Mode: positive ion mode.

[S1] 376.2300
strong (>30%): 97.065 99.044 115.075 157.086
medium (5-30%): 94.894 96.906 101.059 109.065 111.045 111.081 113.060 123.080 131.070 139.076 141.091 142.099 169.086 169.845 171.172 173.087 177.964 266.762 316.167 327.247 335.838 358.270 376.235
Formula candidates: C16H35NNaO7+, score 0.71. If right, neutral C16H35NO7, [M+Na]+. If C16H35NNaO7+: main product ions: 169.086 C9H13O3+, 157.086 C8H13O3+, 141.091 C8H13O2+, 139.076 C8H11O2+, 131.070 C6H11O3+, 123.080 C8H11O+, 115.075 C6H11O2+, 113.060 C6H9O2+, 111.081 C7H11O+, 109.065 C7H9O+, 101.059 C5H9O2+, 99.044 C5H7O2+, 97.065 C6H9O+. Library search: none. Retention 11.1 min.

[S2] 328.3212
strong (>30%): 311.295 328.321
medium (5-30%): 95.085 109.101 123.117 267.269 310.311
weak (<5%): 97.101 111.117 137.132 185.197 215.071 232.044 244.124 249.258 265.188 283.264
Likely NAE 18:0, CCCCCCCCCCCCCCCCCC(=O)NCCO or a close isomer (C20H41NO2, [M+H]+). Class: Organonitrogen compounds. Retention 11.1 min.
Candidates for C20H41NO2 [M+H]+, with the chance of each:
- NAE 18:0, CCCCCCCCCCCCCCCCCC(=O)NCCO: 0.70
- other: 0.30
Peak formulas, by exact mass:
- m/z 328.321 C20H42NO2+ precursor
- m/z 311.295 C20H39O2+ loss of NH3
- m/z 310.311 C20H40NO+ loss of H2O
- m/z 267.269 C18H35O+ loss of C2H7NO
- m/z 123.117 C9H15+
- m/z 109.101 C8H13+
- m/z 97.101 C7H13+
- m/z 95.085 C7H11+

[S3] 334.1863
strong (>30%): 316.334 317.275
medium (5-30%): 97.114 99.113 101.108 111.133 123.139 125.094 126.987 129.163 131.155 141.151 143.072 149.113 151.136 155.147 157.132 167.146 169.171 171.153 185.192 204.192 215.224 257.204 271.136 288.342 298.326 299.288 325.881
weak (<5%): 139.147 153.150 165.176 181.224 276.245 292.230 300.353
Low-mass fragments fit 131.155 C7H19N2+, 129.163 C9H21+, 101.108 C5H13N2+. No formula scored well. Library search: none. Retention 11.2 min.

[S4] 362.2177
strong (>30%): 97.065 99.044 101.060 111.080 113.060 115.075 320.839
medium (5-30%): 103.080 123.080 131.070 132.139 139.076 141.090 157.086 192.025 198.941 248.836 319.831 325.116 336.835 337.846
C17H32NO7+; most likely C17H28O7 as [M+NH4]+. No structure assigned. This scan alone may not settle the call. Retention 11.0 min.
Peak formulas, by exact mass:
- m/z 157.086 C8H13O3+
- m/z 141.090 C8H13O2+
- m/z 139.076 C8H11O2+
- m/z 131.070 C6H11O3+
- m/z 123.080 C8H11O+
- m/z 115.075 C6H11O2+
- m/z 113.060 C6H9O2+
- m/z 111.080 C7H11O+
- m/z 101.060 C5H9O2+
- m/z 99.044 C5H7O2+
- m/z 97.065 C6H9O+

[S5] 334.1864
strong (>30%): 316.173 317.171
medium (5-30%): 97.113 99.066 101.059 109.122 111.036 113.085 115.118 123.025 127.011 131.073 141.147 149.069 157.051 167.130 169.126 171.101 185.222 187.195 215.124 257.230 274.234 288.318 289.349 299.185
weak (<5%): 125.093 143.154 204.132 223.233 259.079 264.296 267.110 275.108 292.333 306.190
Low-mass fragments fit 157.051 C8H5N4+, 99.066 C3H7N4+. No formula scored well. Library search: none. Retention 11.0 min.

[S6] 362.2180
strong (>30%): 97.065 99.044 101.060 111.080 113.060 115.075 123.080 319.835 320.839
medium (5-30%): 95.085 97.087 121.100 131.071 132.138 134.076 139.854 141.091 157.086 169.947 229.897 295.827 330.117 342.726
C17H32NO7+; most likely C17H28O7 as [M+NH4]+. No structure assigned. Retention 11.2 min.
Peak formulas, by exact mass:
- m/z 157.086 C8H13O3+
- m/z 141.091 C8H13O2+
- m/z 131.071 C6H11O3+
- m/z 123.080 C8H11O+
- m/z 115.075 C6H11O2+
- m/z 113.060 C6H9O2+
- m/z 111.080 C7H11O+
- m/z 101.060 C5H9O2+
- m/z 99.044 C5H7O2+
- m/z 97.065 C6H9O+
- m/z 95.085 C7H11+

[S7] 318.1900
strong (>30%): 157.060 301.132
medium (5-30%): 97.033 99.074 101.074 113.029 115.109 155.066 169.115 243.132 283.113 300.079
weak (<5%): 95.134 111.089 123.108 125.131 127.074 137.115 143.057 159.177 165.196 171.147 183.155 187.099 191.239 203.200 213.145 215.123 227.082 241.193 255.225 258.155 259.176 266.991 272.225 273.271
Composition C15H28NO6+; not identified further. This scan alone may not settle the call. Some main peaks are unassigned, so the spectrum may be mixed. Retention 11.2 min.

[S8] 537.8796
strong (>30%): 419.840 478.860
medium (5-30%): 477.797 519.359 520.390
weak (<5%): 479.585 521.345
Likely inorganic or metal-containing ion. Retention 11.0 min.

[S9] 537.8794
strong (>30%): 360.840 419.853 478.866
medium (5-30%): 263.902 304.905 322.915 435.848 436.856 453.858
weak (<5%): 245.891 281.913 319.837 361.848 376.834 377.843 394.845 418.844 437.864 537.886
Likely inorganic or metal-containing ion. Retention 11.3 min.

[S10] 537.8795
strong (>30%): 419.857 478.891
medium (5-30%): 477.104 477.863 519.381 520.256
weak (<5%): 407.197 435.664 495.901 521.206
Likely inorganic or metal-containing ion. This scan alone may not settle the call. Retention 11.1 min.

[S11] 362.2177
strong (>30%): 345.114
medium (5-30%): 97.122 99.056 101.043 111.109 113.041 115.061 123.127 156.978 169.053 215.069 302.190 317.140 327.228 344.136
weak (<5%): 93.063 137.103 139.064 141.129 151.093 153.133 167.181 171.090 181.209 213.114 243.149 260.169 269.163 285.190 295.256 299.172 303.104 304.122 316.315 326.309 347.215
Ion formula probably C17H32NO7+. This scan alone may not settle the call. Retention 11.0 min.

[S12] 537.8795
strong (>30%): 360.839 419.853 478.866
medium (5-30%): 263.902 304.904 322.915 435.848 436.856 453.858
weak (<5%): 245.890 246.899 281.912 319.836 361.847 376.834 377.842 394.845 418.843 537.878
Likely inorganic or metal-containing ion. Retention 11.1 min.

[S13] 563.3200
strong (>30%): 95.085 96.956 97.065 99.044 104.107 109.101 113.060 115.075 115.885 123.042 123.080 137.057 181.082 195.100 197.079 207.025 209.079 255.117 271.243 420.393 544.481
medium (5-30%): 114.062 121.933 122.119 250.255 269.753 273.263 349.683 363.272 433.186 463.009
Low-mass fragments fit 115.075 C6H11O2+, 113.060 C6H9O2+, 109.101 C8H13+, 104.107 C5H14NO+, 99.044 C5H7O2+, 97.065 C6H9O+, 95.085 C7H11+. Often a marker: 104.107 (choline); isomers are possible. No formula scored well. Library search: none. Retention 11.2 min.

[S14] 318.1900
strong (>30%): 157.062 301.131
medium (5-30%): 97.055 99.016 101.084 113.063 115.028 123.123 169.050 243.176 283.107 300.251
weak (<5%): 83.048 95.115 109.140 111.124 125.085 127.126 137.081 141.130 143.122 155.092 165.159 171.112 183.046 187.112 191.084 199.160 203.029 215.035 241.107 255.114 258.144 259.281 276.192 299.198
Composition C15H28NO6+; not identified further. This scan alone may not settle the call. Some main peaks are unassigned, so the spectrum may be mixed. Retention 11.0 min.

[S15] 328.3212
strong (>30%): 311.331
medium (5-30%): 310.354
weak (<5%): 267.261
Composition C20H42NO2+; not identified further. Some main peaks are unassigned, so the spectrum may be mixed. Retention 11.1 min.

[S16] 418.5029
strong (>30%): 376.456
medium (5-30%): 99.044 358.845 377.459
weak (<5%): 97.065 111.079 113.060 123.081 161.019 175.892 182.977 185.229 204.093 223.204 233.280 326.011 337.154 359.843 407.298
Losses from the precursor: C3H6 to 376.456. Low-mass fragments fit 99.044 C5H7O2+. No formula scored well. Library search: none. Retention 11.3 min.

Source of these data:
Instrument: LTQ Velos ETD
Sample: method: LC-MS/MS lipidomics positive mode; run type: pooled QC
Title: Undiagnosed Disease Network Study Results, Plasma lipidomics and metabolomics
